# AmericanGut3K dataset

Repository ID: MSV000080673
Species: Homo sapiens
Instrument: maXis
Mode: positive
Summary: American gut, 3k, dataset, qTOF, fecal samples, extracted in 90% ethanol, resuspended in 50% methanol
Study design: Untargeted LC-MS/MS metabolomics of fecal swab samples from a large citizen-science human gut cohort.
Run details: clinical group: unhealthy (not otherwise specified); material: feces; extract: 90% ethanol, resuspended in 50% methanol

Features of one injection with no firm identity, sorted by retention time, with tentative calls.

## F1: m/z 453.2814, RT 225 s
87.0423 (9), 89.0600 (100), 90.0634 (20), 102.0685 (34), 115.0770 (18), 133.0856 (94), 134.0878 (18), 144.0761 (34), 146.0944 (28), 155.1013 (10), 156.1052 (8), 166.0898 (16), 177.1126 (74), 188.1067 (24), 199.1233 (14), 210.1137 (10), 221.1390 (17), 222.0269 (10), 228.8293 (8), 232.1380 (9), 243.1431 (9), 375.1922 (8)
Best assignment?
Fragments with one fitting formula: 144.0761 C5H10N3O2+, 89.0600 C4H9O2+. Commonly read as 89.0600 (polyethylene glycol unit), though other structures fit. No formula scored well. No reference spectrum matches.

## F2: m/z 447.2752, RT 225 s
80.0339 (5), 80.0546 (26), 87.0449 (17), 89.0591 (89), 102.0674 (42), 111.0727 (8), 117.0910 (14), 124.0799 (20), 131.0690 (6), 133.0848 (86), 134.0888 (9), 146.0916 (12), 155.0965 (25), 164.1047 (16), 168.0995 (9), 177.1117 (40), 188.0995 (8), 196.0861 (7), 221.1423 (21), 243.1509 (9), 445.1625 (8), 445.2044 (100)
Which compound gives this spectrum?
Best ion formula, uncertain: C26H39O6+. This ion alone may not settle the call.
Peaks: 87.0449 C4H7O2+ | 117.0910 C6H13O2+ | 131.0690 C6H11O3+

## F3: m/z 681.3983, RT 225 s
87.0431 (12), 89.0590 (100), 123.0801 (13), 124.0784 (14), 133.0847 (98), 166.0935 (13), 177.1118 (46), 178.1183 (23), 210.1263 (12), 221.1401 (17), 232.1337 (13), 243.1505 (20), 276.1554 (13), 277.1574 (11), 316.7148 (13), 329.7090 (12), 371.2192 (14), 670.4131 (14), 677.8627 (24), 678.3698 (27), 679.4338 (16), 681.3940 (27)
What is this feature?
Fragments with one fitting formula: 89.0590 C4H9O2+, 87.0431 C4H7O2+. Commonly read as 89.0590 (polyethylene glycol unit), though other structures fit. No formula scored well. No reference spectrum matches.

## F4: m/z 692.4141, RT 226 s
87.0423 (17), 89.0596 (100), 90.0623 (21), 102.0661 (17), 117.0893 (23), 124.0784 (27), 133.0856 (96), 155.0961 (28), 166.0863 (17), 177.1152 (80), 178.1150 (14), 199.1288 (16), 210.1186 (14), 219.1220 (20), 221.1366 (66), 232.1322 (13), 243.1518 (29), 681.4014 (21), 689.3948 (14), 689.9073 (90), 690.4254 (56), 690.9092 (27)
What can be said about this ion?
Best ion formula, uncertain: C42H54N5O4+. This scan alone may not settle the call.
Peaks: 102.0661 C3H8N3O+ | 166.0863 C9H12NO2+ | 177.1152 C11H15NO+• | 210.1186 C5H16N5O4+ | 232.1322 C14H18NO2+

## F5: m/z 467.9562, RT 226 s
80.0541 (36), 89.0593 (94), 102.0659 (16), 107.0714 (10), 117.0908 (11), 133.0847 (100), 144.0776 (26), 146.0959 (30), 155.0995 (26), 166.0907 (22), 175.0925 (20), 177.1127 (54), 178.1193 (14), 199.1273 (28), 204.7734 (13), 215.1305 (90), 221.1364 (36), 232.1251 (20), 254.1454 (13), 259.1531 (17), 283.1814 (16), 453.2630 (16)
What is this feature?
Fragments with one fitting formula: 146.0959 C10H12N+, 89.0593 C4H9O2+. Commonly read as 89.0593 (polyethylene glycol unit), though other structures fit. No formula scored well. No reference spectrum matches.

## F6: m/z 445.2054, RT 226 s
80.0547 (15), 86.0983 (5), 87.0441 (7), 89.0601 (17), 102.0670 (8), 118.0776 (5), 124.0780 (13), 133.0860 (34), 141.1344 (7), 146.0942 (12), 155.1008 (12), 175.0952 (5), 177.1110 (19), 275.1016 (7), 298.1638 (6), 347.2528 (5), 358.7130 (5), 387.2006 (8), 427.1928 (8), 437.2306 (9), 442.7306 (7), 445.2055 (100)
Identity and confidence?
Mass differences fit H2O to 427.1928. Fragments with one fitting formula: 89.0601 C4H9O2+, 87.0441 C4H7O2+. Commonly read as 89.0601 (polyethylene glycol unit), though other structures fit. No formula scored well. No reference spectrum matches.

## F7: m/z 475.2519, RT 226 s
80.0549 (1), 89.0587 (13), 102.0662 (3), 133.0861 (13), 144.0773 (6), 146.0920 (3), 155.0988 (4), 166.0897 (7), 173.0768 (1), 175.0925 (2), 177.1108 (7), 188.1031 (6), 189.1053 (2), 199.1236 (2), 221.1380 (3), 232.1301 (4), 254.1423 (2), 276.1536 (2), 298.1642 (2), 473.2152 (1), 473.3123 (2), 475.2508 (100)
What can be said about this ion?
Likely formula C21H40O10 ([M+Na]+, ion C21H40NaO10+). This ion alone may not settle the call.
Peaks: 89.0587 C4H9O2+ | 177.1108 C8H17O4+ | 221.1380 C10H21O5+ | 475.2508 precursor

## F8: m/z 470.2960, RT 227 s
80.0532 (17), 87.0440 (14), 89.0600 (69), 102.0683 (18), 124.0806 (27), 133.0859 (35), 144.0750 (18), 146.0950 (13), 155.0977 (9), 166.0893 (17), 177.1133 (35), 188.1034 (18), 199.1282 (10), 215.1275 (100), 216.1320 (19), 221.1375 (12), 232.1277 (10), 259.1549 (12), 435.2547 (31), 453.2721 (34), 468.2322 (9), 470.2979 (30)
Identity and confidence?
Likely formula C21H40O10 ([M+NH4]+, ion C21H44NO10+). This scan alone may not settle the call.
Peaks: 87.0440 C4H7O2+ | 89.0600 C4H9O2+ | 215.1275 C11H19O4+ | 221.1375 C10H21O5+ | 470.2979 precursor
Candidates for C21H40O10 [M+NH4]+, with the chance of each: 14% O=C(O)CCCCCCCC(=O)OCCOCCOCCOCCOCCOCCO (in silico) | 86% something else

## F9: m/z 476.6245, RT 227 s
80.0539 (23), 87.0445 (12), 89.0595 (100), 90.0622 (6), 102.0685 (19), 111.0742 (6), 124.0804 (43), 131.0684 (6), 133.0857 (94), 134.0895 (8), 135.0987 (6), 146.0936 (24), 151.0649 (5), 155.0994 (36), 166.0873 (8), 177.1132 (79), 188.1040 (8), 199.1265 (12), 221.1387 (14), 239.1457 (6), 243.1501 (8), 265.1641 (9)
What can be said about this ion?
Fragments with one fitting formula: 89.0595 C4H9O2+, 87.0445 C4H7O2+. Commonly read as 89.0595 (polyethylene glycol unit), though other structures fit. No formula scored well. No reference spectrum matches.

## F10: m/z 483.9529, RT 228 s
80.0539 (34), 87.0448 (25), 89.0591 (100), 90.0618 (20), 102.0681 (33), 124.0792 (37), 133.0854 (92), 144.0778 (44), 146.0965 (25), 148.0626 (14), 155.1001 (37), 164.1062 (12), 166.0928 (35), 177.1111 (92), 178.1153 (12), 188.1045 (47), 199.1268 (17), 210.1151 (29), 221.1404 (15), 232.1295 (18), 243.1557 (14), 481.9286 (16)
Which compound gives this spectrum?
Fragments with one fitting formula: 146.0965 C10H12N+, 89.0591 C4H9O2+, 87.0448 C4H7O2+. Commonly read as 89.0591 (polyethylene glycol unit), though other structures fit. No formula scored well. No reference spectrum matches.

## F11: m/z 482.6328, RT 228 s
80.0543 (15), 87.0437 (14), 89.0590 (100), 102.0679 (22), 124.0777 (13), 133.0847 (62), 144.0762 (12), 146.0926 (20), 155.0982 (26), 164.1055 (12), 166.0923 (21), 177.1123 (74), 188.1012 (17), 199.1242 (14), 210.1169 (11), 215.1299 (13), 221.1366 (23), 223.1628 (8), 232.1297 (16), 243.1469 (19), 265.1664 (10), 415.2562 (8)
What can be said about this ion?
Fragments with one fitting formula: 144.0762 C5H10N3O2+, 89.0590 C4H9O2+, 87.0437 C4H7O2+. Commonly read as 89.0590 (polyethylene glycol unit), though other structures fit. No formula scored well. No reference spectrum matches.

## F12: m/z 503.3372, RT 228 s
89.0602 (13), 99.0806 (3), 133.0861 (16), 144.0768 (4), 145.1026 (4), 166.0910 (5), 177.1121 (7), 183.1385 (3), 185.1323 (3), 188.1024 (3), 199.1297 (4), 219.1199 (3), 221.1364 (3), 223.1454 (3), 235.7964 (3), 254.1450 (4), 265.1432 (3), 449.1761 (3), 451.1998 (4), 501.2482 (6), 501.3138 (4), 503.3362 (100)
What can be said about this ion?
Best ion formula, uncertain: C30H47O6+. This scan alone may not settle the call.

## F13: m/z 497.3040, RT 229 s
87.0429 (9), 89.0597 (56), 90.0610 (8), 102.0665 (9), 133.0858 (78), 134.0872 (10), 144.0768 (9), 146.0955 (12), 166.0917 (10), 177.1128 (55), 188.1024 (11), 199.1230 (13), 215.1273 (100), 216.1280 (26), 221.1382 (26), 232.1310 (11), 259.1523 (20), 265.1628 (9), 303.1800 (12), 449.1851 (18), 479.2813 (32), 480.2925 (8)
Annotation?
Fragments with one fitting formula: 146.0955 C10H12N+, 89.0597 C4H9O2+, 87.0429 C4H7O2+. Commonly read as 89.0597 (polyethylene glycol unit), though other structures fit. No formula scored well. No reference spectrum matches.

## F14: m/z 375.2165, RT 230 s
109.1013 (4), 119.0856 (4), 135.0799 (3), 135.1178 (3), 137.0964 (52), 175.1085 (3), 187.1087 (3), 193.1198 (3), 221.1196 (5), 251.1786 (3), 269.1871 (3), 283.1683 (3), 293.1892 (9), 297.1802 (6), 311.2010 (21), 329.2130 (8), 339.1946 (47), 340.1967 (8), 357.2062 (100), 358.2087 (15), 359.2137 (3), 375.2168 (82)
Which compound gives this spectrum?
Likely formula C22H30O5 ([M+H]+, ion C22H31O5+).
Peaks: 137.0964 C9H13O+ | 293.1892 C21H25O+ loss of CH6O4 | 311.2010 C21H27O2+ loss of CH2O2 + H2O | 339.1946 C22H27O3+ loss of 2 H2O | 357.2062 C22H29O4+ loss of H2O | 375.2168 precursor
Candidates for C22H30O5 [M+H]+, with the chance of each: 5% CC1C(=O)C2(C)CCC34CCCCCC3CC3(OC5CC(=O)OC5C1C32)O4 | 4% CC1(C)C(=O)C(O)C(O)C2C1=CCC1C2(C)C(=O)CC2(C)CC(=O)CC12C (in silico) | 3% CC(C(=O)O)C1CCC2C3C(O)CC4=CC(=O)CCC4(C)C3CC(=O)C12C | 88% something else

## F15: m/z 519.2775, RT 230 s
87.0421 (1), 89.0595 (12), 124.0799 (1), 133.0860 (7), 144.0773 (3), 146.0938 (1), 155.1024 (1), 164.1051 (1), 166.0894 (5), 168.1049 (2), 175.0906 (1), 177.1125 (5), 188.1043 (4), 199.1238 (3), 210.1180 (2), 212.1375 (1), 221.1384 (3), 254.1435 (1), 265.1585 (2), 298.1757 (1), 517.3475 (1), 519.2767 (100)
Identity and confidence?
Likely formula C25H42O11 ([M+H]+, ion C25H43O11+). This scan alone may not settle the call.
Peaks: 89.0595 C4H9O2+ | 177.1125 C8H17O4+ | 221.1384 C10H21O5+ | 265.1585 C19H21O+ | 298.1757 C16H26O5+• | 519.2767 precursor
Candidates for C25H42O11 [M+H]+, with the chance of each: 17% O=Cc1ccc(OCCOCCOCCOCCOCCOCCOCCOCCOCCO)cc1 | 83% something else
